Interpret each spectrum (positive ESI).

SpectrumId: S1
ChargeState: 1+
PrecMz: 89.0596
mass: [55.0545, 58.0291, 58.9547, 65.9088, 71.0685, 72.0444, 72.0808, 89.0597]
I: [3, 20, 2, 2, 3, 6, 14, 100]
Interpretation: Fragments with one fitting formula: 58.0291 C2H4NO+, 55.0545 C4H7+. Retention time: 36.1 min.

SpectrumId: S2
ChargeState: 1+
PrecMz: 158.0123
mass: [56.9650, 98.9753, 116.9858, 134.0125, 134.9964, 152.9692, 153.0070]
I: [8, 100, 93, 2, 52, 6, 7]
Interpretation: Likely calcium adduct ion: CaC4H8NO3+. Retention time: 36.1 min.

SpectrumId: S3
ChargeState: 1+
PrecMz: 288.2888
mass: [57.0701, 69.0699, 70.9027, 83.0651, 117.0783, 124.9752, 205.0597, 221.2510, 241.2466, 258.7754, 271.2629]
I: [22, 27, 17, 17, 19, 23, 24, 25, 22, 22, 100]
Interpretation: [M+NH4]+ of C17H34O2; a weak lead is FA 17:0, CCCCCCCCCCCCCCCCC(=O)O or something close to it. Retention time: 36.2 min.

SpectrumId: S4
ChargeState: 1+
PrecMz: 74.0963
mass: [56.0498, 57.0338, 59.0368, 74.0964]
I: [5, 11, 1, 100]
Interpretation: Best ion formula, uncertain: C4H12N+. Retention time: 36.2 min.

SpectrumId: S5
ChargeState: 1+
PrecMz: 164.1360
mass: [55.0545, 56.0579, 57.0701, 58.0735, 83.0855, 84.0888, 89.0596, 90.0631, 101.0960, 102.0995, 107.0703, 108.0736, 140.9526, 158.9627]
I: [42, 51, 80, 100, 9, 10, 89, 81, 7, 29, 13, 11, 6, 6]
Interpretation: Losses from the precursor: C4H8 to 108.0736. Retention time: 36.3 min.

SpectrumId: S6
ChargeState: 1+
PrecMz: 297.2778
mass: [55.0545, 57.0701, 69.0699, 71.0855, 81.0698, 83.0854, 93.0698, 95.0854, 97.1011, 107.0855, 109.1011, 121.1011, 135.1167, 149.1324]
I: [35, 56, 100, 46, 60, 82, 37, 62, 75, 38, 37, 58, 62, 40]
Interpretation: A weak lead: FA 18:1 methyl ester, C19H36O2, [M+H]+. Retention time: 36.4 min.
Peaks:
- m/z 55.0545 C4H7+
- m/z 57.0701 C4H9+
- m/z 69.0699 C5H9+
- m/z 71.0855 C5H11+
- m/z 81.0698 C6H9+
- m/z 83.0854 C6H11+
- m/z 93.0698 C7H9+
- m/z 95.0854 C7H11+
- m/z 97.1011 C7H13+
- m/z 107.0855 C8H11+
- m/z 109.1011 C8H13+
- m/z 121.1011 C9H13+
- m/z 135.1167 C10H15+
- m/z 149.1324 C11H17+

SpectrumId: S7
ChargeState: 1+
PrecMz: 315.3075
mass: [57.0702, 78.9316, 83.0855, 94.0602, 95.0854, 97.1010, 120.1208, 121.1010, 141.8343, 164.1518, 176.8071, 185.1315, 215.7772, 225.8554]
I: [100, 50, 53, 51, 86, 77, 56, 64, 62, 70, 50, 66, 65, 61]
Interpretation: Ion formula C19H40NO2+; adduct and structure open. What was isolated is the M+1 isotope of that ion. Retention time: 36.5 min.

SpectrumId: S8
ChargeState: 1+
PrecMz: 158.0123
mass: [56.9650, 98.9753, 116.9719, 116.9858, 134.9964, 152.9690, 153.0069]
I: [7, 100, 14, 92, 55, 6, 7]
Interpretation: Likely calcium adduct ion: CaC4H8NO3+. Retention time: 36.5 min.

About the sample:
Organism: Mus musculus
Instrument: Thermo Exactive Plus Orbitrap
Genotype: wild type
Material: bone marrow-derived macrophages
Treatment: cystine starvation plus LPS
Method: HILIC, positive mode
Time: 9 h
This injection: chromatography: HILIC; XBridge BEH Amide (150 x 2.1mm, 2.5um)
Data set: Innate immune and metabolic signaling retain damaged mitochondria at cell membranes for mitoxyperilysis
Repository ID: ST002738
